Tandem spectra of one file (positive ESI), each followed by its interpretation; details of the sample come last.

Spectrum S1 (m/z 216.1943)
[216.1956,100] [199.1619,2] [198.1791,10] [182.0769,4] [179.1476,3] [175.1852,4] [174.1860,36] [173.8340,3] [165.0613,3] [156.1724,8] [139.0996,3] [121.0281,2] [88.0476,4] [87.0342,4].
Ion formula C12H26NO2+; adduct and structure open. This scan alone may not settle the call. Observed at 4.6 min.

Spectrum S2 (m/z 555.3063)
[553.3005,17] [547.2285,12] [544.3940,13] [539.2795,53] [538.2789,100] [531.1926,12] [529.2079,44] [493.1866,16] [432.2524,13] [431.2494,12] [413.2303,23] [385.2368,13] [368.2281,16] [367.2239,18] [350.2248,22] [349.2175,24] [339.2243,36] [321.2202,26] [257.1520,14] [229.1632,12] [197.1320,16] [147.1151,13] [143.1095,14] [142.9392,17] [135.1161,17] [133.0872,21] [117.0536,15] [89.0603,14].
Best ion formula, uncertain: C31H48KO6+. Another ion of the same compound would help confirm this. Observed at 4.6 min.

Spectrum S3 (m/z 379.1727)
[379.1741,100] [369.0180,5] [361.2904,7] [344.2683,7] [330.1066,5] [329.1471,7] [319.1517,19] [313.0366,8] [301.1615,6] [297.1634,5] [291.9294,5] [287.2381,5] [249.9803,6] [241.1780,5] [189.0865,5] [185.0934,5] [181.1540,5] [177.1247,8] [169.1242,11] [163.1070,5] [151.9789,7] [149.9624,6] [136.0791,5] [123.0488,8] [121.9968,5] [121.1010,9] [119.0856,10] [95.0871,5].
Ion formula C18H28NaO7+; adduct and structure open. This scan alone may not settle the call. Observed at 4.6 min.

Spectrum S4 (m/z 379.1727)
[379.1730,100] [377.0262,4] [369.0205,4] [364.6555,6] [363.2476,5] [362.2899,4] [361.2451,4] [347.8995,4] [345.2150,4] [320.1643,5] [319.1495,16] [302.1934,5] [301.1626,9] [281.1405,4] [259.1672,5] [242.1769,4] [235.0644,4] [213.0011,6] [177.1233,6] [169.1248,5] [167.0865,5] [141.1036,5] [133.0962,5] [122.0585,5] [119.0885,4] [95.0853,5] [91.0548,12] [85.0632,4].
Best ion formula, uncertain: C20H27O7+. This scan alone may not settle the call. Observed at 4.6 min.

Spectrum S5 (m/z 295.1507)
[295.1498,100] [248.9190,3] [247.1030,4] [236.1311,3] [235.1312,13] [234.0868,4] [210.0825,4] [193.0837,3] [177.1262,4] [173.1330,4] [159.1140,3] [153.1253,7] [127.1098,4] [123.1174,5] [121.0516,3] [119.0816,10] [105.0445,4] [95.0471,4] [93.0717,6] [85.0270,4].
Best ion formula, uncertain: C14H24NaO5+. This scan alone may not settle the call. Estimated probability 0.82. Observed at 4.6 min.

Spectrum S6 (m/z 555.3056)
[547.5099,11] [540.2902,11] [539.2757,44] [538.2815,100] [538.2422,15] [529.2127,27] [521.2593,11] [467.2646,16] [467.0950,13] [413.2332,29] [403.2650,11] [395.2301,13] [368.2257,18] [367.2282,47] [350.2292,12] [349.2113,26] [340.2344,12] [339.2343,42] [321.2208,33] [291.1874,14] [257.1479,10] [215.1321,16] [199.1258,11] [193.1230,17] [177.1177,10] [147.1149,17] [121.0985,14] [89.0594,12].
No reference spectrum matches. Candidate ion formulas, none certain: C26H48N2NaO7S+, score 0.15; C28H47N2O7S+, score 0.14. Small ions: 89.0594 C4H9O2+. Observed at 4.6 min.

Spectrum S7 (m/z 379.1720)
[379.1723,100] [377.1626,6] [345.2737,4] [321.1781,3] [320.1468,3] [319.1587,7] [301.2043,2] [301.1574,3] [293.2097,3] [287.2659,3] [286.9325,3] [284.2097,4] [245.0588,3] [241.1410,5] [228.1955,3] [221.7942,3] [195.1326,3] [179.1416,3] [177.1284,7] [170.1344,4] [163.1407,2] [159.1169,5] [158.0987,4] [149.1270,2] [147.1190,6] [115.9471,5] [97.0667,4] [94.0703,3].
Best ion formula, uncertain: C20H27O7+. This scan alone may not settle the call. Observed at 4.6 min.

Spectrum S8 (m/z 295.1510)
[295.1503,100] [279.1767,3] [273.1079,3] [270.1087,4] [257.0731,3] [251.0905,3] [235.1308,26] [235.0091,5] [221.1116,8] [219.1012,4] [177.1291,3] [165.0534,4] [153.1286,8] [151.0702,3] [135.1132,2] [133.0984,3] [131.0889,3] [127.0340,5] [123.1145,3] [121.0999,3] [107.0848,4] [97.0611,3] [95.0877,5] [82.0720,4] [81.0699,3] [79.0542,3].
Fragment formulas: 121.0999 C9H13+, 107.0848 C8H11+, 97.0611 C4H10NaO+, 79.0542 C6H7+. Best ion formula, uncertain: C14H24NaO5+. Observed at 4.6 min.

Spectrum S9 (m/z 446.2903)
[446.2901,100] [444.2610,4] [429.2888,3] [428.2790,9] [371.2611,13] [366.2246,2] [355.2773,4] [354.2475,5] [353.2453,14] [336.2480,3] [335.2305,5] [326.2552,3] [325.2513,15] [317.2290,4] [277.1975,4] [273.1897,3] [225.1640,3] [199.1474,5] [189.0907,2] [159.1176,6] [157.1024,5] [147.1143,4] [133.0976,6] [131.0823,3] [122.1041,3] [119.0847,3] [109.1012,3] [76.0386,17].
Fragment formulas: 428.2790 C26H38NO4+, 353.2453 C24H33O2+, 325.2513 C23H33O+, 76.0386 C2H6NO2+. Best ion formula, uncertain: C26H40NO5+. Likely class: Steroids and steroid derivatives. Estimated probability 0.69. Observed at 4.6 min.
Candidates, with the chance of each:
0.09 7-oxo-glycodeoxycholate, CC(CCC(=O)NCC(=O)O)C1CCC2C3C(=O)CC4CC(O)CCC4(C)C3CC(O)C12C as [M+H-H2O]+
0.03 CC(CCC(=O)NCC(=O)O)C1CCC2C3C(O)CC4=CC(=O)CCC4(C)C3CCC12C as [M+H]+
0.88 something else

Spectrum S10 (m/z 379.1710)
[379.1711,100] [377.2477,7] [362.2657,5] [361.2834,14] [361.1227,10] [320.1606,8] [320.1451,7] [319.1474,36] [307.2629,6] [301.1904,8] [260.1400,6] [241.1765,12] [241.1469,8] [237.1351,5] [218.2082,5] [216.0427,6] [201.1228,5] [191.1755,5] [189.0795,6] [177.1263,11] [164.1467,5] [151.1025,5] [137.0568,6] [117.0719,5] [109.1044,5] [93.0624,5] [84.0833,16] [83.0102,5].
Assigned ions: 319.1474 C16H24NaO5+, 177.1263 C12H17O+, 137.0568 C6H10NaO2+. Best ion formula, uncertain: C18H28NaO7+. Observed at 4.6 min.

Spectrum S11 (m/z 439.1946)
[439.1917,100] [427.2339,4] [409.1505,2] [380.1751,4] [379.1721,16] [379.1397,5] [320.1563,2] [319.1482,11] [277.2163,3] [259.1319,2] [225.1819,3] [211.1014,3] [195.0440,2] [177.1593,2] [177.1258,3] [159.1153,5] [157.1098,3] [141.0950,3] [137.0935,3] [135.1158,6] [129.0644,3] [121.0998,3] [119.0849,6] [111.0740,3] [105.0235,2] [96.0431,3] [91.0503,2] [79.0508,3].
Best ion formula, uncertain: C20H32NaO9+. This scan alone may not settle the call. Estimated probability 0.82. Observed at 4.6 min.

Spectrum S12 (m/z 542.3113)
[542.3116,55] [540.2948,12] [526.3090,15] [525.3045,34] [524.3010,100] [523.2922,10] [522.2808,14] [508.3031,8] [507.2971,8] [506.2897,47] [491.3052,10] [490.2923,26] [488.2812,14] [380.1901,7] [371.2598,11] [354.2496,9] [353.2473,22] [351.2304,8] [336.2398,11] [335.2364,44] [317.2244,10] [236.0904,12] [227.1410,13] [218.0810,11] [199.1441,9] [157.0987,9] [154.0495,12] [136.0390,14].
Main product ions: 524.3010 C31H42NO6+, 506.2897 C31H40NO5+, 353.2473 C24H33O2+, 335.2364 C24H31O+. C31H44NO7+; most likely C31H43NO7 as [M+H]+. No structure assigned. Likely class: Steroids and steroid derivatives. Estimated probability 0.79. Observed at 4.6 min.

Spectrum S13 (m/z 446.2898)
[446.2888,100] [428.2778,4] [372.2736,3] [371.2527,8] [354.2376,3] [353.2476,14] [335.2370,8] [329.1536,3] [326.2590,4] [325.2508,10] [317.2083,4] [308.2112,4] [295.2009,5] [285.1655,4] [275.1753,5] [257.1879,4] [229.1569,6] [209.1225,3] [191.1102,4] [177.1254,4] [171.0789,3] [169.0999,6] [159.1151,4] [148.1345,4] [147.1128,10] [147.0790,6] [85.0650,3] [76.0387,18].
Fragments: 353.2476 C24H33O2+, 76.0387 C2H6NO2+. Best ion formula, uncertain: C26H40NO5+. Estimated probability 0.77. Observed at 4.6 min.

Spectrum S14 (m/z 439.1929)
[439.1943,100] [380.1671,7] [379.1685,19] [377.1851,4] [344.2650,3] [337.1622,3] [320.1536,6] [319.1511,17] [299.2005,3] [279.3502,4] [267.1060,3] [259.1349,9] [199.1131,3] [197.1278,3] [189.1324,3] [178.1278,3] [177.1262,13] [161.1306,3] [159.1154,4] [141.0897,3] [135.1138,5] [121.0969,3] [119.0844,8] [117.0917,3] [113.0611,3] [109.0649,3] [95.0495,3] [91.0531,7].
Best ion formula, uncertain: C20H32NaO9+. Estimated probability 0.59. Observed at 4.6 min.

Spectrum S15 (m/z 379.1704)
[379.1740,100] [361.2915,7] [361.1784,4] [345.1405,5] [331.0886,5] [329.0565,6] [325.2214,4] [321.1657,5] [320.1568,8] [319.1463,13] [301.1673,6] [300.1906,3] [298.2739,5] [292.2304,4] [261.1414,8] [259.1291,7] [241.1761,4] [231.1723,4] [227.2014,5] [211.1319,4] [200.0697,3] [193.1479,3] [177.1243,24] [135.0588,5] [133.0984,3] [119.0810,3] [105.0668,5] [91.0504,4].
Ion formula C18H28NaO7+; adduct and structure open. This scan alone may not settle the call. Observed at 4.6 min.

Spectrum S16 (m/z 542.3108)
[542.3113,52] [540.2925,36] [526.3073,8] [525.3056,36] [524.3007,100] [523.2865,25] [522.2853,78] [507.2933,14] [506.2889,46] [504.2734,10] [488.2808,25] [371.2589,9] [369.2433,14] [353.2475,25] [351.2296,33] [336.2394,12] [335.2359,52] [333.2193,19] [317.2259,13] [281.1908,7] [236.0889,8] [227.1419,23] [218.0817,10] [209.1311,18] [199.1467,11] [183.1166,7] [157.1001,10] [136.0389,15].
Main product ions: 524.3007 C31H42NO6+, 506.2889 C31H40NO5+, 335.2359 C24H31O+. C31H44NO7+; most likely C31H43NO7 as [M+H]+. No structure assigned. Likely class: Steroids and steroid derivatives. Estimated probability 0.80. Observed at 4.6 min.

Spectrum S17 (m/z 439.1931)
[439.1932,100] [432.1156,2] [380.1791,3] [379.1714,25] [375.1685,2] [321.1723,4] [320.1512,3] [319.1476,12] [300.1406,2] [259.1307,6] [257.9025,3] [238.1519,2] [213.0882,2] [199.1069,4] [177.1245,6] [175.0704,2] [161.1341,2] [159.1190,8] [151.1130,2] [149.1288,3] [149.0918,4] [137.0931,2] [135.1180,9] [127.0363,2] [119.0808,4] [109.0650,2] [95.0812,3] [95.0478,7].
Main product ions: 319.1476 C16H24NaO5+, 177.1245 C10H18NaO+, 95.0478 C6H7O+. Best ion formula, uncertain: C20H32NaO9+. Estimated probability 0.82. Observed at 4.6 min.

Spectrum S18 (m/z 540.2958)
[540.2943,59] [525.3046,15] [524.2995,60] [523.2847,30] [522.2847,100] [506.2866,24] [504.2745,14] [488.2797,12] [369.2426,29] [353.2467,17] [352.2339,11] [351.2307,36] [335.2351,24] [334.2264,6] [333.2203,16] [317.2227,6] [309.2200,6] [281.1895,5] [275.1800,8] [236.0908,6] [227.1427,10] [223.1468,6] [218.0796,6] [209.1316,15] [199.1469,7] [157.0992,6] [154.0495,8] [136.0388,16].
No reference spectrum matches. Candidate ion formulas, none certain: C31H42NO7+, score 0.54; C26H47NNaO7S+, score 0.36. If C31H42NO7+: fragments: 522.2847 C31H40NO6+, 353.2467 C24H33O2+, 351.2307 C24H31O2+, 335.2351 C24H31O+, 333.2203 C24H29O+, 136.0388 C7H6NO2+. Precursor loses H2O to 522.2847, 2 H2O to 504.2745. Observed at 4.6 min.

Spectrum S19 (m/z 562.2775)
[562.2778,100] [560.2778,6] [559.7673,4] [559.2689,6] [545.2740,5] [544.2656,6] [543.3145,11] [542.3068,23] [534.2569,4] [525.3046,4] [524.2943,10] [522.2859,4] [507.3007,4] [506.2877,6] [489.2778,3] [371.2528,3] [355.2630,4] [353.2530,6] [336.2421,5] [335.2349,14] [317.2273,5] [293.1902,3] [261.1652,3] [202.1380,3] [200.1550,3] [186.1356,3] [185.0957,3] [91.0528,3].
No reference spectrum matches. Formula: undetermined. Precursor loses H2O to 544.2656. Observed at 4.6 min.

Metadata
Organism or sample type: Homo sapiens
Mass spectrometer: maXis
Study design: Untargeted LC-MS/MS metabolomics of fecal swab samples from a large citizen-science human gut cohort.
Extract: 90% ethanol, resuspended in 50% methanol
Clinical group: unhealthy (not otherwise specified)
Material: feces
Project: AmericanGut3K dataset
Repository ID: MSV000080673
